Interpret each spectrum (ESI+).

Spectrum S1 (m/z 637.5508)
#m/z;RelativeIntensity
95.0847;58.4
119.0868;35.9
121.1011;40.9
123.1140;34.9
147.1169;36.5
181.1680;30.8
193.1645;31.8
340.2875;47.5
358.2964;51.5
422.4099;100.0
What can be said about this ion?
Tentative composition C38H73N2O5+. Confidence 0.59. Elutes at 8.4 min.
Peak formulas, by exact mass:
- 95.0847 = C7H11+
- 119.0868 = C9H11+
- 121.1011 = C9H13+
- 147.1169 = C11H15+
- 358.2964 = C20H40NO4+

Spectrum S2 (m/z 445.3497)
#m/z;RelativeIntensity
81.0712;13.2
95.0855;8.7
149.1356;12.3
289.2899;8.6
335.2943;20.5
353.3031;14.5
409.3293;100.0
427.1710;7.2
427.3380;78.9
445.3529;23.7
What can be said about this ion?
A weak lead: MG 22:1;O2, C25H48O6, [M+H]+. A better scan would help confirm this. Confidence 0.55. Elutes at 8.5 min.
Peak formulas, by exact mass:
- 81.0712 = C6H9+
- 95.0855 = C7H11+
- 335.2943 = C22H39O2+
- 353.3031 = C22H41O3+
- 409.3293 = C25H45O4+
- 427.3380 = C25H47O5+
- 445.3529 = C25H49O6+ precursor

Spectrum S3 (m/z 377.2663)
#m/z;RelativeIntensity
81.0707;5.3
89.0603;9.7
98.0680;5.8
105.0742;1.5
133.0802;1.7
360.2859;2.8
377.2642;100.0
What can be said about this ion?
A weak lead: MG 18:2, C21H38O4, [M+Na]+. Confidence 0.53. Elutes at 8.4 min.
Peak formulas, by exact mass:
- 81.0707 = C6H9+
- 377.2642 = C21H38NaO4+ precursor

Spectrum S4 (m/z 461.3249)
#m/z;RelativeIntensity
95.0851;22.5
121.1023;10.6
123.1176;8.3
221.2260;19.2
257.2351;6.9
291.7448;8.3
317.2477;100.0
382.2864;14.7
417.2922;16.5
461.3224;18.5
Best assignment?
Tentative composition C28H45O5+. Confidence 0.59. Elutes at 8.5 min.
Ranked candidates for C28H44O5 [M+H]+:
- Chaxine D, CC(C)C(C)CCC(C)C1CCC2C(=CC(=O)OC3(C)CCC(O)CC3=O)C(=O)CCC21C 10%
- other 90%
Peak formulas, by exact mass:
- 95.0851 = C7H11+
- 121.1023 = C9H13+
- 123.1176 = C9H15+
- 221.2260 = C16H29+
- 317.2477 = C21H33O2+
- 461.3224 = C28H45O5+ precursor

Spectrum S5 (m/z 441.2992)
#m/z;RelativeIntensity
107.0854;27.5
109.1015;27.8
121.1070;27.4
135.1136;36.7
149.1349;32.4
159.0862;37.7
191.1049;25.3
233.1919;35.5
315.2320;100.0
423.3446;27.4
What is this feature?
Tentative composition C28H41O4+. Elutes at 8.6 min.

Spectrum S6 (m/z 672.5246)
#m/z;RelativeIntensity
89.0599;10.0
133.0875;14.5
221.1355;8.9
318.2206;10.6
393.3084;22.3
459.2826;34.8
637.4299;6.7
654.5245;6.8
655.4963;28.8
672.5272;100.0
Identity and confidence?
Tentative composition C34H74NO11+. This spectrum alone may not be enough to confirm it. Confidence 0.50. Elutes at 8.5 min.
Peak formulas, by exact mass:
- 89.0599 = C4H9O2+
- 133.0875 = C6H13O3+
- 318.2206 = C23H28N+
- 459.2826 = C20H43O11+
- 655.4963 = C34H71O11+
- 672.5272 = C34H74NO11+ precursor

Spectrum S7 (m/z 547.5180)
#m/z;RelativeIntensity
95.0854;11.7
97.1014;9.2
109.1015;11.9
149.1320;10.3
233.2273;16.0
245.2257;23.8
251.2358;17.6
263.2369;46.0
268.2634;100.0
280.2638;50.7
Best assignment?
Candidate ion formulas, none certain: C35H67N2O2+ 0.49. Low-mass fragments fit 109.1015 C8H13+, 97.1014 C7H13+. Elutes at 8.5 min.

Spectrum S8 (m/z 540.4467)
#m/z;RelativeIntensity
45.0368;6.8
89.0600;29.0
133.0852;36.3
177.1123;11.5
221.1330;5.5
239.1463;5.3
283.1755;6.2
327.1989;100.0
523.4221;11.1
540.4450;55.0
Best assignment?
C28H62NO8+; most likely C28H58O8 as [M+NH4]+. No structure assigned. Confidence 0.86. Elutes at 8.5 min.
Ranked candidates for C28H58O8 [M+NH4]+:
- CCCCCCCCCCCCCCOCCOCCOCCOCCOCCOCCOCCO 26%
- CCCCCCCCCCCCC(C)OCCOCCOCCOCCOCCOCCOCCO (in silico) 6%
- other 68%
Peak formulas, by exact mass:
- 283.1755 = C12H27O7+
- 327.1989 = C14H31O8+
- 523.4221 = C28H59O8+
- 540.4450 = C28H62NO8+ precursor

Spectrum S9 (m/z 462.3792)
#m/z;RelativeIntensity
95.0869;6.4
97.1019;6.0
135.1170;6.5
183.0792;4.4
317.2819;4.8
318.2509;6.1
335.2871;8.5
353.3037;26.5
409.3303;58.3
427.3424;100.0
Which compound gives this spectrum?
Likely the lipid MG 22:1;O2 (C25H48O6, [M+NH4]+). Confidence 0.74. Elutes at 8.5 min.
Peak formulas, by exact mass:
- 95.0869 = C7H11+
- 97.1019 = C7H13+
- 135.1170 = C10H15+
- 317.2819 = C22H37O+
- 353.3037 = C22H41O3+
- 409.3303 = C25H45O4+
- 427.3424 = C25H47O5+

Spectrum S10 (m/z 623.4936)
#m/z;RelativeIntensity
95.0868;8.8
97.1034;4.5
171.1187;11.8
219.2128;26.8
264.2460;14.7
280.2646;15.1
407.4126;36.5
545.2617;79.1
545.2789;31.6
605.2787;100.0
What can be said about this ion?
Tentative composition C34H69O9+. What was isolated is the M+2 isotope of that ion. Elutes at 8.6 min.

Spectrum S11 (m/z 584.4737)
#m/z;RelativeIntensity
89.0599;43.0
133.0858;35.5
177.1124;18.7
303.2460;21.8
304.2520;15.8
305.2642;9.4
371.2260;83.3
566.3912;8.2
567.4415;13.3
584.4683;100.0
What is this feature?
C30H66NO9+; most likely C30H62O9 as [M+NH4]+. No structure assigned. A better scan would help confirm this. Confidence 0.76. Elutes at 8.5 min.
Ranked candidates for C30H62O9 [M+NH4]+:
- CCCCCCCCCCCCCCOCCOCCOCCOCCOCCOCCOCCOCCO 31%
- CCCCCCCCCCCCC(C)OCCOCCOCCOCCOCCOCCOCCOCCO (in silico) 3%
- other 66%
Peak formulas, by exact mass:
- 89.0599 = C4H9O2+
- 133.0858 = C6H13O3+
- 177.1124 = C8H17O4+
- 371.2260 = C16H35O9+
- 584.4683 = C30H66NO9+ precursor

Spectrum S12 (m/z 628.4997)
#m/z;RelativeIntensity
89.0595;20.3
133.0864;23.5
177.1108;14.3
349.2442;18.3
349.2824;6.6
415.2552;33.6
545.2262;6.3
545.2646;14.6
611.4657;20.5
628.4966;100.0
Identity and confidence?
C32H70NO10+; most likely C32H66O10 as [M+NH4]+. No structure assigned. A better scan would help confirm this. Confidence 0.70. Elutes at 8.5 min.
Ranked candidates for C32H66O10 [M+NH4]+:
- CCCCCCCCCCCCCCOCCOCCOCCOCCOCCOCCOCCOCCOCCO 32%
- CCCCCCCOCCOCCOCCOCCOCCOCCOCCOCCOCCOCCCCCCC 3%
- other 65%
Peak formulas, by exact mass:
- 89.0595 = C4H9O2+
- 133.0864 = C6H13O3+
- 177.1108 = C8H17O4+
- 415.2552 = C18H39O10+
- 628.4966 = C32H70NO10+ precursor

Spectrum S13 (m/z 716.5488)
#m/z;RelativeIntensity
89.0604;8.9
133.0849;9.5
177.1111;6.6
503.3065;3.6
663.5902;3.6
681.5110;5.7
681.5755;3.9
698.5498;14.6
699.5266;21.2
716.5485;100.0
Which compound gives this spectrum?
Tentative composition C36H78NO12+. Confidence 0.58. Elutes at 8.6 min.
Ranked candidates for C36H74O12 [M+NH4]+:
- CCCCCCCCCCCCCCOCCOCCOCCOCCOCCOCCOCCOCCOCCOCCOCCO 14%
- other 86%
Peak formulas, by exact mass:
- 89.0604 = C4H9O2+
- 133.0849 = C6H13O3+
- 177.1111 = C8H17O4+
- 503.3065 = C22H47O12+
- 681.5110 = C36H73O11+
- 699.5266 = C36H75O12+
- 716.5485 = C36H78NO12+ precursor

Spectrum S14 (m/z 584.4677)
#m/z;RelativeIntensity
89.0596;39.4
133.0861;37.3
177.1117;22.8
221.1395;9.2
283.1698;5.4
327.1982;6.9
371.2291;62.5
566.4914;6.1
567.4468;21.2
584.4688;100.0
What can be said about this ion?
C30H66NO9+; most likely C30H62O9 as [M+NH4]+. No structure assigned. Confidence 0.78. Elutes at 8.6 min.
Ranked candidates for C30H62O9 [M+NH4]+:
- CCCCCCCCCCCCCCOCCOCCOCCOCCOCCOCCOCCOCCO 43%
- CCCCCCCCCCCCC(C)OCCOCCOCCOCCOCCOCCOCCOCCO (in silico) 5%
- other 52%
Peak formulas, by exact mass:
- 89.0596 = C4H9O2+
- 133.0861 = C6H13O3+
- 177.1117 = C8H17O4+
- 221.1395 = C10H21O5+
- 371.2291 = C16H35O9+
- 567.4468 = C30H63O9+
- 584.4688 = C30H66NO9+ precursor

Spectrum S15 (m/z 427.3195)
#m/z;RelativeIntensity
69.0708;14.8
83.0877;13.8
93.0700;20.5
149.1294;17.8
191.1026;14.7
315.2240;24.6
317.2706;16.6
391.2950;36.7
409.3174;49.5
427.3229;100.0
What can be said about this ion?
Tentative composition C28H43O3+. Elutes at 8.5 min.

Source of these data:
Source given for the study: unidentified soil organisms
Acquired on: TripleTOF 5600
Method: positive mode, TripleTOF 5600
Material: soil
Title: Nitrogen deposition soil samples
Accession: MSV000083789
